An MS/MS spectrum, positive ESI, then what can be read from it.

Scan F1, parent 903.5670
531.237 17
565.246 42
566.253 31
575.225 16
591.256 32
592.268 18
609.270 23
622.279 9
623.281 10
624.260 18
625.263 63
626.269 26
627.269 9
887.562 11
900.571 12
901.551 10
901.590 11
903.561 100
Not annotated. Retention time: 10.1 min.

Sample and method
Source: Acer (maple)
Instrument: maXis
Sample: material: maple leaves; extract: DCM:MeOH 2:1; method: maXis Q-TOF, C18, positive ESI
Data set: 3DAtta texana fungus garden
MassIVE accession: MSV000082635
